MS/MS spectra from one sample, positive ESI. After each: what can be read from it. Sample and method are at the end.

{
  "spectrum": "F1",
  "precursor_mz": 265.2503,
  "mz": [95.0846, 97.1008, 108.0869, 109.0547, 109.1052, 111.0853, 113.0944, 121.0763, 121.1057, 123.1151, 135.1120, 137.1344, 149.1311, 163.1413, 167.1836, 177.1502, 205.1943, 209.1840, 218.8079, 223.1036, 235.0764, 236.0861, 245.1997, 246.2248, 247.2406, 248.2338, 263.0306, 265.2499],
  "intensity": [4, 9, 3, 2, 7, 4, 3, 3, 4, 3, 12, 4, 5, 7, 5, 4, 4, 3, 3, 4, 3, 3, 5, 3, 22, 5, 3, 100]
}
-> Ion formula probably C18H33O+. Elutes at 7.7 min.

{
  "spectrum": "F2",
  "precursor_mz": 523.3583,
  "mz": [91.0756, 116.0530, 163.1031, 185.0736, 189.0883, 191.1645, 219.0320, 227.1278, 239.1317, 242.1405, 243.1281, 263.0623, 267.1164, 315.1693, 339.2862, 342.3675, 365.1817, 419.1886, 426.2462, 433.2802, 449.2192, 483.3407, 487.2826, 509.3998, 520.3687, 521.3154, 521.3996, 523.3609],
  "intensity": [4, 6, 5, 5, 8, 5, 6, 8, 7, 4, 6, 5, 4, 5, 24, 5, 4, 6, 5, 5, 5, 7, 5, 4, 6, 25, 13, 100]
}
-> Composition C28H52NaO7+; not identified further. This ion alone may not settle the call. Elutes at 7.8 min.

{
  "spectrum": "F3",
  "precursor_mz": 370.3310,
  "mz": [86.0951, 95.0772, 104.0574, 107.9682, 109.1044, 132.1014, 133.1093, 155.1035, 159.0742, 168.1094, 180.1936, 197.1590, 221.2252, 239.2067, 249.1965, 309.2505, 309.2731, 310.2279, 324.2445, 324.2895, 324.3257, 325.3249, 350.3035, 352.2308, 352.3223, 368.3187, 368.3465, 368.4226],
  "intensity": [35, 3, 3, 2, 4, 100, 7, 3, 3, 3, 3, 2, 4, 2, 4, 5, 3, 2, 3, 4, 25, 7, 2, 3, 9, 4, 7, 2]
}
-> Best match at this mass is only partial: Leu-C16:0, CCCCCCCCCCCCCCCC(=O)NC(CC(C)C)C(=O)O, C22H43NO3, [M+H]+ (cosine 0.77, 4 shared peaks). Ranked ion formulas (unconfirmed): C22H44NO3+ (score 0.93, explains 58%). The first would be C22H43NO3 as [M+H]+. Assuming C22H44NO3+: fragment formulas: 352.3223 C22H42NO2+, 324.3257 C21H42NO+, 132.1014 C6H14NO2+, 86.0951 C5H12N+. Mass differences fit CH2O2 to 324.3257. Elutes at 7.6 min.

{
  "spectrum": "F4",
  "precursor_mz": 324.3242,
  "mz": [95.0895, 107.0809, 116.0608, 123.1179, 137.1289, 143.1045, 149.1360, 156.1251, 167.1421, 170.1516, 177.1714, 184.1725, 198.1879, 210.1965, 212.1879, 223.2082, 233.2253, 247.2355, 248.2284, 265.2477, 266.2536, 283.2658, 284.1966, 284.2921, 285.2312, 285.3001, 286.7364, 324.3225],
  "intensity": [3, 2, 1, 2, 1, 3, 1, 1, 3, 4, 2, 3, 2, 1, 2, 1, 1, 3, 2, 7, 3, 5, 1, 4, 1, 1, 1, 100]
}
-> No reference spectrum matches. No confident formula. Fragments with one fitting formula: 123.1179 C9H15+. Elutes at 7.8 min.

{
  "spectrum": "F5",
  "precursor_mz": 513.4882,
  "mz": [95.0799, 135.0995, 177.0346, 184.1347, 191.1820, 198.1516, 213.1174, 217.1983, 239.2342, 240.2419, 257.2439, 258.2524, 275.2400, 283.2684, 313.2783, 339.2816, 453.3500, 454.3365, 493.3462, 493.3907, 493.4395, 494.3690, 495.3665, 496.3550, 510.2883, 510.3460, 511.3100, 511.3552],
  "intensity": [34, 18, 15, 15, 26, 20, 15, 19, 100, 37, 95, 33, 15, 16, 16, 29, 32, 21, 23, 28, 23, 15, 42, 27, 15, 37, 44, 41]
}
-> Ion formula probably C32H65O4+. A better scan would help confirm this. Much of the strong signal is not assigned to this ion. Elutes at 7.6 min.

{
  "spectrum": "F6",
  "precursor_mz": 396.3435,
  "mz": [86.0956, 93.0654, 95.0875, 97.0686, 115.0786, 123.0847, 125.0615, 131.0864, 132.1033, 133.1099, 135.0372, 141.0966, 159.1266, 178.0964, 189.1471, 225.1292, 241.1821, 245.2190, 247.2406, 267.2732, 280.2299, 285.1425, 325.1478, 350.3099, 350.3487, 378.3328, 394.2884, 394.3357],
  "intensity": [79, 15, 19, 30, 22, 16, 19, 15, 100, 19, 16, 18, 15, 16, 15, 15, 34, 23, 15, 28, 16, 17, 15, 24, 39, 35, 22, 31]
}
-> Ion formula probably C24H46NO3+. Elutes at 7.7 min.

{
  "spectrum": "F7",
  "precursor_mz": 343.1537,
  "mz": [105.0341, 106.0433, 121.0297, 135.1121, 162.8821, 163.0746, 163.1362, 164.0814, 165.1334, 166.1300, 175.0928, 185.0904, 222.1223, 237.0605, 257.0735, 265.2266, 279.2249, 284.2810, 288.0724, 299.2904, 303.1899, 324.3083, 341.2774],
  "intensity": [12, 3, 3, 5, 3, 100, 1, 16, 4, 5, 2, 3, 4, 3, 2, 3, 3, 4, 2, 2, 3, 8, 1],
  "ion": ["C7H5O+", "", "", "", "", "C10H11O2+ (C10H12O3 lost)", "", "", "", "", "", "", "", "", "", "", "", "", "", "", "", "", ""]
}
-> Tentatively Di(propylene glycol) dibenzoate, CC(COCC(C)OC(=O)c1ccccc1)OC(=O)c1ccccc1 (C20H22O5, [M+H]+). A better scan would help confirm this. Elutes at 7.5 min.
Ranked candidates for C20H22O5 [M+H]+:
- Di(propylene glycol) dibenzoate, CC(COCC(C)OC(=O)c1ccccc1)OC(=O)c1ccccc1 (0.65)
- 3-(3-benzoyloxypropoxy)propyl benzoate, O=C(OCCCOCCCOC(=O)c1ccccc1)c1ccccc1 (0.08)
- 2-(2-benzoyloxypropoxy)propyl benzoate, CC(COC(=O)c1ccccc1)OCC(C)OC(=O)c1ccccc1 (0.07)
- 3-(2-benzoyloxypropoxy)propyl benzoate, CC(COCCCOC(=O)c1ccccc1)OC(=O)c1ccccc1 (0.03)
- something else (0.17)

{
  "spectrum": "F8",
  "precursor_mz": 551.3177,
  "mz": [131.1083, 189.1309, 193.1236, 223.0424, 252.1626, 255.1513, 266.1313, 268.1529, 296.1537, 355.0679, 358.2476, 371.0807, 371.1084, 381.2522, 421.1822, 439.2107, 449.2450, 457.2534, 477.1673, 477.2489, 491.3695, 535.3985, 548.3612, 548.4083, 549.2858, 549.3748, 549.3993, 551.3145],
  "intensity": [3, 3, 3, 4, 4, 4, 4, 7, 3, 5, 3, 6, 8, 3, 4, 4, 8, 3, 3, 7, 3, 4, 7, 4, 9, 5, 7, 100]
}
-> Ion formula probably C28H48NaO9+. This ion alone may not settle the call. Elutes at 7.7 min.

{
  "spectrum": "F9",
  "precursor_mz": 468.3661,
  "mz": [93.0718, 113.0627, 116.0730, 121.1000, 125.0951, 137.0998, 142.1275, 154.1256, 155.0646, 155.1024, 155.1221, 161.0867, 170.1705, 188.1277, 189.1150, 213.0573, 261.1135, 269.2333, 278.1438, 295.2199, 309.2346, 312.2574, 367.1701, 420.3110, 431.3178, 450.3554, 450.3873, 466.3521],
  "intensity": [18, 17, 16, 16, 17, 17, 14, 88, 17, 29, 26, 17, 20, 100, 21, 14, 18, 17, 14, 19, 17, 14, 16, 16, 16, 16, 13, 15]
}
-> Ion formula probably C27H50NO5+. Much of the strong signal is not assigned to this ion. Elutes at 7.5 min.

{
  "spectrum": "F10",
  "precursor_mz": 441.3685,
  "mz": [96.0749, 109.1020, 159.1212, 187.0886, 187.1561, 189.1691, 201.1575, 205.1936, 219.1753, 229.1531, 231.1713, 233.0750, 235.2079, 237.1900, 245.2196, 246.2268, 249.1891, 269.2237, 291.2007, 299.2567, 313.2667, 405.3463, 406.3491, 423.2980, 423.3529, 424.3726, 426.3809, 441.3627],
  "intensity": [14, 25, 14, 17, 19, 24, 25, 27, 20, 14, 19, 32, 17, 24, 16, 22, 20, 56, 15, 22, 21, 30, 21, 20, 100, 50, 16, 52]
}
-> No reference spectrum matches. No confident formula. Mass differences fit 2 H2O to 405.3463. Fragments with one fitting formula: 109.1020 C8H13+. Elutes at 7.6 min.

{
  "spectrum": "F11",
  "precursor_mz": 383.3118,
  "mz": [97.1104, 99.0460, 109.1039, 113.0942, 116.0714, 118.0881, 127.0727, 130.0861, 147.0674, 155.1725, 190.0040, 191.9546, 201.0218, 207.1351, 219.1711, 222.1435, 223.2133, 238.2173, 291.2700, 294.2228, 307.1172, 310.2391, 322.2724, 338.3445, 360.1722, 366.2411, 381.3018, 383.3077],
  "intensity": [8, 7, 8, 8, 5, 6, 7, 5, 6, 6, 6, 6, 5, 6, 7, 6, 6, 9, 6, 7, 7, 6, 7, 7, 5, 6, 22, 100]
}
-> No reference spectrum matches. No confident formula. Fragments with one fitting formula: 118.0881 C5H12NO2+, 116.0714 C5H10NO2+. Elutes at 7.7 min.

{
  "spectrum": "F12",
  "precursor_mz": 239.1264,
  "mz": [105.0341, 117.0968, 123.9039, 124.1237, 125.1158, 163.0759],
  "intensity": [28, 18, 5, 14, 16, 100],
  "ion": ["C7H5O+ (C6H14O3 lost)", "", "", "", "", "C10H11O2+ (C3H8O2 lost)"]
}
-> Ion C13H19O4+, likely [M+H]+ of C13H18O4; structure open. Class: Benzene and substituted derivatives. A better scan would help confirm this. Elutes at 7.5 min.
Ranked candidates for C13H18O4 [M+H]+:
- 1-(2-hydroxypropoxy)propan-2-yl benzoate, CC(O)COCC(C)OC(=O)c1ccccc1 (0.30)
- 3-(3-hydroxypropoxy)propyl benzoate, O=C(OCCCOCCCO)c1ccccc1 (0.11)
- 2-(2-hydroxypropoxy)propyl benzoate, CC(O)COC(C)COC(=O)c1ccccc1 (0.05)
- 1-(1-hydroxypropan-2-yloxy)propan-2-yl benzoate, CC(CO)OCC(C)OC(=O)c1ccccc1 (0.05)
- 2-(1-hydroxypropan-2-yloxy)propyl benzoate, CC(CO)OC(C)COC(=O)c1ccccc1 (0.03)
- something else (0.46)

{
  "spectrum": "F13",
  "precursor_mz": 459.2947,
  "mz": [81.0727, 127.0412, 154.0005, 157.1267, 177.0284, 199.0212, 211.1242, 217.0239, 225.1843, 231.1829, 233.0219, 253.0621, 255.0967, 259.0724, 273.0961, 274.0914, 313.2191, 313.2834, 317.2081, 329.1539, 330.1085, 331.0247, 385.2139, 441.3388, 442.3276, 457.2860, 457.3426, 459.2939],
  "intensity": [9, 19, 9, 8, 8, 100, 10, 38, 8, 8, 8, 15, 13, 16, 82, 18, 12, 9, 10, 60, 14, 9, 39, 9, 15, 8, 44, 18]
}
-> Ion formula probably C24H43O8+. A better scan would help confirm this. Much of the strong signal is not assigned to this ion. Elutes at 7.5 min.

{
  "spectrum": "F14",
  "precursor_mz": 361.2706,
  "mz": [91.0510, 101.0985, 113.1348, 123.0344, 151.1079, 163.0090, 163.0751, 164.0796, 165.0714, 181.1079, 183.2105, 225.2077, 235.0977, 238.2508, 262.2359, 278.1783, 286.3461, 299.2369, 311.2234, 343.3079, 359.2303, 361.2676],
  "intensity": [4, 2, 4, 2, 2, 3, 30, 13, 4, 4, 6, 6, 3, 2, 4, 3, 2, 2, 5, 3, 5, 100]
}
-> Composition C21H38NaO3+; not identified further. This ion alone may not settle the call. Elutes at 7.6 min.

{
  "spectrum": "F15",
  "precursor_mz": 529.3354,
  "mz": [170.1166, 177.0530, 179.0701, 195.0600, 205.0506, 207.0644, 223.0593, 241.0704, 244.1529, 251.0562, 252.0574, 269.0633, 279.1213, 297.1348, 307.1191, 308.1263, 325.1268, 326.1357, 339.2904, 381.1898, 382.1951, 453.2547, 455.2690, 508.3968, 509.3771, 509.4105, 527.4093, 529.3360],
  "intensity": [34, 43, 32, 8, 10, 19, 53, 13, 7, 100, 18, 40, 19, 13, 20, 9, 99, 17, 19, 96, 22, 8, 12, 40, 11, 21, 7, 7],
  "ion": ["", "C10H9O3+", "C10H11O3+", "", "C11H9O4+", "C11H11O4+", "C11H11O5+", "C11H13O6+", "", "C12H11O6+", "", "C12H13O7+", "C15H19O5+", "C15H21O6+", "", "", "", "", "C21H39O3+ (C7H10O6 lost)", "", "", "", "C24H39O8+ (C4H10O lost)", "", "", "", "", "precursor"]
}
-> Ion formula probably C28H49O9+. Elutes at 7.6 min.

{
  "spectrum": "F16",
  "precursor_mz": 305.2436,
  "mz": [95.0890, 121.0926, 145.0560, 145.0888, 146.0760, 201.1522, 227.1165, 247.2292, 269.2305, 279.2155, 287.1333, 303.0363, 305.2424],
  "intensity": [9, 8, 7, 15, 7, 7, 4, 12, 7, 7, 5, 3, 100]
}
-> Composition C18H34NaO2+; not identified further. This ion alone may not settle the call. Elutes at 7.7 min.

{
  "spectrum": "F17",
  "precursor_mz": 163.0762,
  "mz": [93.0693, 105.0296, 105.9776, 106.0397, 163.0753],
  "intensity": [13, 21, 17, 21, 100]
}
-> Ion formula probably C10H11O2+. Elutes at 7.8 min.

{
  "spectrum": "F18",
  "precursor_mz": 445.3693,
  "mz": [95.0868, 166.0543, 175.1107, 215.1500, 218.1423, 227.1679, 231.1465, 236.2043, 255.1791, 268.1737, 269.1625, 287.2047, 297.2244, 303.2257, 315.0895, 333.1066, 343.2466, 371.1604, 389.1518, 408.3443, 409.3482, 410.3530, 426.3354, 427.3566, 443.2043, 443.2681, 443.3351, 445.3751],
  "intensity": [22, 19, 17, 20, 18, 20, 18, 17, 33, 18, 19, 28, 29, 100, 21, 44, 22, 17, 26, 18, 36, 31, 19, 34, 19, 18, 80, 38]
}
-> Ion formula probably C29H49O3+. A better scan would help confirm this. Much of the strong signal is not assigned to this ion. Elutes at 7.8 min.

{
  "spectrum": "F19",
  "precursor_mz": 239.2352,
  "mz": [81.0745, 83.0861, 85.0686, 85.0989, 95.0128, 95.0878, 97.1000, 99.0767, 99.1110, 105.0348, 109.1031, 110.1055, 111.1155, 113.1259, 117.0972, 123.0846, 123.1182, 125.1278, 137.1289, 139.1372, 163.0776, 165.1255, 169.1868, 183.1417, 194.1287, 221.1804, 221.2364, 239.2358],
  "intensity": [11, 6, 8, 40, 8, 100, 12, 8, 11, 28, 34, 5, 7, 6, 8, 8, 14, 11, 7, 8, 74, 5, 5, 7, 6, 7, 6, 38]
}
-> Composition C16H31O+; not identified further. A better scan would help confirm this. Much of the strong signal is not assigned to this ion. Elutes at 7.6 min.

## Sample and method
Organism: Homo sapiens
Instrument: maXis
Study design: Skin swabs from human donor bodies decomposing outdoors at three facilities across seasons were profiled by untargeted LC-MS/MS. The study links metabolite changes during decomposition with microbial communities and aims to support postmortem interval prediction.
Extract: 80% methanol
Treatment: decomposition of donor body outdoors
Method: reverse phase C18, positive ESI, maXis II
Clinical group: deceased
Material: skin swab
Dataset: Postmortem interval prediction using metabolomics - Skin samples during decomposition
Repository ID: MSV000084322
